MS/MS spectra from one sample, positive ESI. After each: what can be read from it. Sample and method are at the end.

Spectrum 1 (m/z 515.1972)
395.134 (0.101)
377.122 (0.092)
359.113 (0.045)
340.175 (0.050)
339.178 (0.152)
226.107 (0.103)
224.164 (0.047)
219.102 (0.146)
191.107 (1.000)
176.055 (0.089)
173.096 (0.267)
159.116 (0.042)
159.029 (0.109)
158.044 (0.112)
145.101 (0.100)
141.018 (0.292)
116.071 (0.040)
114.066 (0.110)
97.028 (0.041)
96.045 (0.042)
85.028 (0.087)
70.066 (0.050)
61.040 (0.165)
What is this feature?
By mass alone: 159.029 C6H7O5+, 145.101 C11H13+, 114.066 C4H8N3O+, 85.028 C4H5O2+. Ranked ion formulas (unconfirmed): C21H31N4O11+ 0.11. Retention 168 s.

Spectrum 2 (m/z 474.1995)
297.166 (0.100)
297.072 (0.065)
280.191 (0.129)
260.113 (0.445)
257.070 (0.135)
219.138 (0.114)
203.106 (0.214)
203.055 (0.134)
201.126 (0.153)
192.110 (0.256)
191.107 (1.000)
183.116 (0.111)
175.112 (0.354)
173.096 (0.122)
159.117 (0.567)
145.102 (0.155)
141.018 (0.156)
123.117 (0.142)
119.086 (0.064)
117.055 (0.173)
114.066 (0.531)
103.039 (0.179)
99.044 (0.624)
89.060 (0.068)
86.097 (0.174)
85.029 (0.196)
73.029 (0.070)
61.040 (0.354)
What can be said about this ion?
By mass alone: 159.117 C12H15+, 145.102 C11H13+, 141.018 C6H5O4+, 123.117 C9H15+, 119.086 C9H11+, 117.055 C5H9O3+, 114.066 C4H8N3O+, 103.039 C4H7O3+, 99.044 C5H7O2+, 89.060 C4H9O2+, 86.097 C5H12N+, 85.029 C4H5O2+, 73.029 C3H5O2+. Commonly read as 86.097 (leucine or isoleucine immonium), though other structures fit. Ranked ion formulas (unconfirmed): C25H29N3NaO5+ 0.10. Retention 170 s.

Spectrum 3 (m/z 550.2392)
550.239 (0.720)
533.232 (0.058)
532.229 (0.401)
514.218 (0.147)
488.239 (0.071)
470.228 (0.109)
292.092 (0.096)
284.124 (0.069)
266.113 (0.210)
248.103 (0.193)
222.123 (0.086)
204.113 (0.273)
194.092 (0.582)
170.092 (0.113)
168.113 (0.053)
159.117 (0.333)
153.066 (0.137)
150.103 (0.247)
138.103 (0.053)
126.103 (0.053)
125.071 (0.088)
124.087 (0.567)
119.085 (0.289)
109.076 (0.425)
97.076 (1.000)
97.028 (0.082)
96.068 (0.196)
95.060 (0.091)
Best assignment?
Neutral losses: H2O to 532.229, 2 H2O to 514.218. Ranked ion formulas (unconfirmed): C26H36N3O10+ 0.58. The first would be C26H35N3O10 as [M+H]+. Under C26H36N3O10+: main product ions: 532.229 C26H34N3O9+, 514.218 C26H32N3O8+, 488.239 C25H34N3O7+, 470.228 C25H32N3O6+, 292.092 C13H14N3O5+, 284.124 C12H18N3O5+, 266.113 C12H16N3O4+, 248.103 C12H14N3O3+, 222.123 C11H16N3O2+, 204.113 C11H14N3O+, 194.092 C9H12N3O2+, 170.092 C7H12N3O2+, 168.113 C8H14N3O+, 159.117 C12H15+, 153.066 C7H9N2O2+, 150.103 C8H12N3+, 138.103 C7H12N3+, 126.103 C6H12N3+, 125.071 C6H9N2O+, 124.087 C6H10N3+, 119.085 C9H11+, 109.076 C6H9N2+, 97.076 C5H9N2+, 97.028 C5H5O2+, 95.060 C5H7N2+. Retention 170 s.

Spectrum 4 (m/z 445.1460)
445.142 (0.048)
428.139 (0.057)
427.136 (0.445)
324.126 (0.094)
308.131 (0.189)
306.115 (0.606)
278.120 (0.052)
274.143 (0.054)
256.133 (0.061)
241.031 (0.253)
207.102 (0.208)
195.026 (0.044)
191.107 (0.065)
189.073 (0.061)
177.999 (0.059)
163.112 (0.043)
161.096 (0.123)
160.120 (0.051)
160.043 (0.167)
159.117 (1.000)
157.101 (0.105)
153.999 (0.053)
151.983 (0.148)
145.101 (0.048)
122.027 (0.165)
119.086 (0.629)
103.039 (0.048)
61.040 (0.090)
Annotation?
Neutral losses: H2O to 427.136. By mass alone: 159.117 C12H15+, 157.101 C12H13+, 119.086 C9H11+. Retention 172 s.

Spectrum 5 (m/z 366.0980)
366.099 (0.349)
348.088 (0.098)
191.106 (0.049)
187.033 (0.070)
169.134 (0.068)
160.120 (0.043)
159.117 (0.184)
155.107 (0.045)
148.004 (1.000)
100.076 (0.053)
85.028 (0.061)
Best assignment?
Likely formula C15H21NO6S ([M+Na]+, ion C15H21NNaO6S+). Retention 173 s.
Peaks:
  85.028 C4H5O2+
  100.076 C5H10NO+
  155.107 C9H15O2+
  159.117 C12H15+
  191.106 C12H15O2+ (loss of C3H6NNaO4S)
  348.088 C15H19NNaO5S+ (loss of H2O)
  366.099 C15H21NNaO6S+ (precursor)

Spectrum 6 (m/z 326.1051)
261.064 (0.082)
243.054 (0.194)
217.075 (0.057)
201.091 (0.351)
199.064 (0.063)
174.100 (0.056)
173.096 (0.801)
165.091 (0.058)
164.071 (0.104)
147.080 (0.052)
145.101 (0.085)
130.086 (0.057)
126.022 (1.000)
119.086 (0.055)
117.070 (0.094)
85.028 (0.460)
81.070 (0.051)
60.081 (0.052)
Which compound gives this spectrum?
By mass alone: 145.101 C11H13+, 130.086 C6H12NO2+, 119.086 C9H11+, 117.070 C9H9+, 85.028 C4H5O2+, 81.070 C6H9+, 60.081 C3H10N+. Commonly read as 85.028 (the acylcarnitine marker), though other structures fit. Ranked ion formulas (unconfirmed): C15H20NO5S+ 0.35. Retention 173 s.

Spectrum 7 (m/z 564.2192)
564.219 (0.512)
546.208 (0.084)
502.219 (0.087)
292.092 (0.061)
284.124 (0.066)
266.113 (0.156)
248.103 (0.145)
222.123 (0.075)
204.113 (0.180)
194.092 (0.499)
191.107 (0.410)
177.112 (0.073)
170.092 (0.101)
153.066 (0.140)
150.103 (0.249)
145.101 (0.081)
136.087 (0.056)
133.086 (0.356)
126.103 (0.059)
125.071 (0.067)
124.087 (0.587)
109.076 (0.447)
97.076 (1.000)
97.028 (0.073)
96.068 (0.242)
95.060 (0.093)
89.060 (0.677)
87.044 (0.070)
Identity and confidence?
By mass alone: 170.092 C7H12N3O2+, 153.066 C7H9N2O2+, 150.103 C8H12N3+, 145.101 C11H13+, 136.087 C7H10N3+, 133.086 C6H13O3+, 126.103 C6H12N3+, 125.071 C6H9N2O+, 124.087 C6H10N3+, 109.076 C6H9N2+, 97.076 C5H9N2+, 97.028 C5H5O2+, 95.060 C5H7N2+, 89.060 C4H9O2+, 87.044 C4H7O2+. Commonly read as 133.086 (polyethylene glycol unit), 89.060 (polyethylene glycol unit), though other structures fit. Ranked ion formulas (unconfirmed): C26H34N3O11+ 0.12. Retention 176 s.

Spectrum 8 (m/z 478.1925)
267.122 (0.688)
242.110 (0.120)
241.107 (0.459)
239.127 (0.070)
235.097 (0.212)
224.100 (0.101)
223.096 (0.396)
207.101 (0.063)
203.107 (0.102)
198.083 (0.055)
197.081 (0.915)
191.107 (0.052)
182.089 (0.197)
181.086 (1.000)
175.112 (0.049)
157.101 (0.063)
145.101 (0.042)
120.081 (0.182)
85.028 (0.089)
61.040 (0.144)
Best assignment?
By mass alone: 157.101 C12H13+, 120.081 C8H10N+, 85.028 C4H5O2+. Commonly read as 120.081 (phenylalanine immonium), though other structures fit. Retention 176 s.

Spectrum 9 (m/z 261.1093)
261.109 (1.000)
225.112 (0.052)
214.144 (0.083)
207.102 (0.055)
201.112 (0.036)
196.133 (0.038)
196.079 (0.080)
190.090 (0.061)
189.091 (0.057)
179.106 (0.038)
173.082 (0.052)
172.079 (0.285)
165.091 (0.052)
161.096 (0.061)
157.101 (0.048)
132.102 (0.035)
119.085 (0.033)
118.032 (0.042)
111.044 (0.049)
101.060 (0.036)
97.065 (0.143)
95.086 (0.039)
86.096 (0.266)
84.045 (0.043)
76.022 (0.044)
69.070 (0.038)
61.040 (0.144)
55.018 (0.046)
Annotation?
By mass alone: 132.102 C6H14NO2+, 119.085 C9H11+, 111.044 C6H7O2+, 101.060 C5H9O2+, 97.065 C6H9O+, 95.086 C7H11+, 86.096 C5H12N+, 84.045 C4H6NO+, 69.070 C5H9+, 55.018 C3H3O+. Commonly read as 86.096 (leucine or isoleucine immonium), 84.045 (glutamate or glutamine fragment), though other structures fit. Retention 176 s.

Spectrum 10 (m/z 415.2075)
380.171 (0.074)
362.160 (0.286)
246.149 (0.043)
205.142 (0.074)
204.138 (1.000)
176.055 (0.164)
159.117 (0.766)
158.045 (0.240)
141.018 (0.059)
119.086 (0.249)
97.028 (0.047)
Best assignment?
By mass alone: 159.117 C12H15+, 158.045 C6H8NO4+, 119.086 C9H11+. Ranked ion formulas (unconfirmed): C19H31N2O8+ 0.45. Retention 178 s.

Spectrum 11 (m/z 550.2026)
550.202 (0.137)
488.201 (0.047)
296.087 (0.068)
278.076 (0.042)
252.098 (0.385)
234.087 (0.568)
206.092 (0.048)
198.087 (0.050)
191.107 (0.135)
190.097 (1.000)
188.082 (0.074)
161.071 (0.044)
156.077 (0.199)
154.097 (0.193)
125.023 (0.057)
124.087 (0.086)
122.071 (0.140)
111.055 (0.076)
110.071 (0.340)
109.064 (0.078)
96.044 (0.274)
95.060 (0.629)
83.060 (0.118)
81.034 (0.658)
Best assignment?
Best ion formula, uncertain: C25H32N3O11+. Retention 178 s.
Peaks:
  81.034 C5H5O+
  83.060 C4H7N2+
  95.060 C5H7N2+
  96.044 C5H6NO+
  110.071 C5H8N3+
  111.055 C5H7N2O+
  122.071 C6H8N3+
  124.087 C6H10N3+
  125.023 C6H5O3+
  154.097 C7H12N3O+
  156.077 C6H10N3O2+
  161.071 C9H9N2O+
  188.082 C10H10N3O+
  190.097 C10H12N3O+
  191.107 C12H15O2+
  198.087 C8H12N3O3+
  206.092 C10H12N3O2+
  234.087 C11H12N3O3+
  252.098 C11H14N3O4+
  278.076 C12H12N3O5+
  296.087 C12H14N3O6+
  488.201 C24H30N3O8+ (loss of CH2O3)
  550.202 C25H32N3O11+ (precursor)

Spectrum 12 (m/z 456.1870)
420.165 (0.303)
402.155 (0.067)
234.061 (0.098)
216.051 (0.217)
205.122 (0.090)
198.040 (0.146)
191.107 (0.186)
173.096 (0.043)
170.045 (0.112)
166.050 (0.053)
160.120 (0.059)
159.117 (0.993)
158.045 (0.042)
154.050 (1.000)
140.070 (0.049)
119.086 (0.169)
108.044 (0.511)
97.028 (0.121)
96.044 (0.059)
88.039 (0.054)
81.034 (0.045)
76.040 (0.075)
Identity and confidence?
Ranked ion formulas (unconfirmed): C21H30NO10+ 0.53. Under C21H30NO10+: fragments: 420.165 C21H26NO8+, 402.155 C21H24NO7+, 234.061 C8H12NO7+, 216.051 C8H10NO6+, 205.122 C13H17O2+, 198.040 C8H8NO5+, 191.107 C12H15O2+, 173.096 C12H13O+, 170.045 C7H8NO4+, 166.050 C8H8NO3+, 159.117 C12H15+, 158.045 C6H8NO4+, 154.050 C7H8NO3+, 119.086 C9H11+, 97.028 C5H5O2+, 81.034 C5H5O+. Retention 179 s.

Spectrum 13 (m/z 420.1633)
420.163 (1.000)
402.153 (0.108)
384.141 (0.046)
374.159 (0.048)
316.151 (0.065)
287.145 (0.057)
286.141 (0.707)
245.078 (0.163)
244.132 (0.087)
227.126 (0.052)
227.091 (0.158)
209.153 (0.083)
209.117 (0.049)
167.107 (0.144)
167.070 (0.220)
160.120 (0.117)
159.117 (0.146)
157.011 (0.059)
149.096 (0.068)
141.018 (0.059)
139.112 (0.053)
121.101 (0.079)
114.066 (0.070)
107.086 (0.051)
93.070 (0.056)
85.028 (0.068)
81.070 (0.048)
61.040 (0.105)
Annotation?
Neutral losses: H2O to 402.153, C6H8O6 to 244.132. By mass alone: 159.117 C12H15+, 149.096 C10H13O+, 141.018 C6H5O4+, 139.112 C9H15O+, 121.101 C9H13+, 114.066 C4H8N3O+, 107.086 C8H11+, 93.070 C7H9+, 85.028 C4H5O2+, 81.070 C6H9+. Ranked ion formulas (unconfirmed): C17H22N7O6+ 0.16. Retention 179 s.

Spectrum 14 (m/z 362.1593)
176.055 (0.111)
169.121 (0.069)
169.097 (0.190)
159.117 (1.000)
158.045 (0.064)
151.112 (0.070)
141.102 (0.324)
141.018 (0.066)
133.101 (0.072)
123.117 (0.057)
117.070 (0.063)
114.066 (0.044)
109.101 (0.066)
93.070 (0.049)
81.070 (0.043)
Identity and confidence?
Best ion formula, uncertain: C19H24NO6+. Retention 179 s.
Peaks:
  81.070 C6H9+
  93.070 C7H9+
  109.101 C8H13+
  117.070 C9H9+
  123.117 C9H15+
  133.101 C10H13+
  141.018 C6H5O4+
  151.112 C10H15O+
  158.045 C6H8NO4+
  159.117 C12H15+
  176.055 C6H10NO5+ (loss of C13H14O)

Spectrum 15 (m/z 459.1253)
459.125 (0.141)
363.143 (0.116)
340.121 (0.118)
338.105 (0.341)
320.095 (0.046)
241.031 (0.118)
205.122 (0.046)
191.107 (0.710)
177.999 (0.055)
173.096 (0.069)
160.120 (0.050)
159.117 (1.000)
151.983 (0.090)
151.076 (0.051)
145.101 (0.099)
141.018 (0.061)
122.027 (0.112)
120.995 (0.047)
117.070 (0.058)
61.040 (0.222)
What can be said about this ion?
Ranked ion formulas (unconfirmed): C19H27N2O7S2+ 0.58. The first would be C19H26N2O7S2 as [M+H]+. Under C19H27N2O7S2+: fragments: 363.143 C19H23O7+, 340.121 C16H22NO5S+, 338.105 C16H20NO5S+, 320.095 C16H18NO4S+, 205.122 C13H17O2+, 191.107 C12H15O2+, 173.096 C12H13O+, 159.117 C12H15+, 151.076 C9H11O2+, 145.101 C11H13+, 141.018 C6H5O4+, 122.027 C3H8NO2S+, 120.995 C3H5O3S+, 117.070 C9H9+. Retention 180 s.

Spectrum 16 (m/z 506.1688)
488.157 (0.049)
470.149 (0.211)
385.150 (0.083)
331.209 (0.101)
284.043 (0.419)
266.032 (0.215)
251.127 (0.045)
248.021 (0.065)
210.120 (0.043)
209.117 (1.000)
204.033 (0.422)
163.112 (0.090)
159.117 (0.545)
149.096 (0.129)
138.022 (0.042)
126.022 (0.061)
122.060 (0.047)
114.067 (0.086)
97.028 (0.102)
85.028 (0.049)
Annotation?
Neutral losses: 2 H2O to 470.149. By mass alone: 163.112 C11H15O+, 159.117 C12H15+, 149.096 C10H13O+, 97.028 C5H5O2+. Ranked ion formulas (unconfirmed): C23H29N3O8P+ 0.27. Retention 182 s.

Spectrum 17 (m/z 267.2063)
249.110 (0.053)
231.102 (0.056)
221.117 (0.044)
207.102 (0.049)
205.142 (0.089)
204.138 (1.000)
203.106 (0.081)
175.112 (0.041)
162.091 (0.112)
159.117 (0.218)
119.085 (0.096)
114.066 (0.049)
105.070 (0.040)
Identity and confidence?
Best ion formula, uncertain: C15H27N2O2+. Another ion of the same compound would help confirm this. Retention 183 s.
Peaks:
  105.070 C8H9+ (loss of C7H18N2O2)
  119.085 C9H11+ (loss of C6H16N2O2)
  159.117 C12H15+ (loss of C3H12N2O2)
  175.112 C12H15O+ (loss of C3H12N2O)
  204.138 C13H18NO+ (loss of C2H9NO)

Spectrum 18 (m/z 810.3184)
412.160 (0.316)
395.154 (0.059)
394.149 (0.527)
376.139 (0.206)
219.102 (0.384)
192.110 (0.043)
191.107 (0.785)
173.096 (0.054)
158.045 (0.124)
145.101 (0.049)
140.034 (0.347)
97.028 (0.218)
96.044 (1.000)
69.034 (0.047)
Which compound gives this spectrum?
By mass alone: 140.034 C6H6NO3+, 97.028 C5H5O2+, 96.044 C5H6NO+. Retention 183 s.

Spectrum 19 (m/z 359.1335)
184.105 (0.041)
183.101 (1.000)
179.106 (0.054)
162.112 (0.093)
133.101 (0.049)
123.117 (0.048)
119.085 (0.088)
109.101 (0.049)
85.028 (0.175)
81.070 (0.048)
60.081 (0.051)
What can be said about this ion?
Neutral losses: C6H8O6 to 183.101. By mass alone: 162.112 C7H16NO3+, 119.085 C9H11+, 85.028 C4H5O2+, 60.081 C3H10N+. Commonly read as 85.028 (the acylcarnitine marker), though other structures fit. Retention 185 s.

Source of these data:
Organism: Homo sapiens
Instrument: Q Exactive
Material: urine
Method: C18 RP-UHPLC, positive mode, Q Exactive
Title: IIN - Seed Urine Data
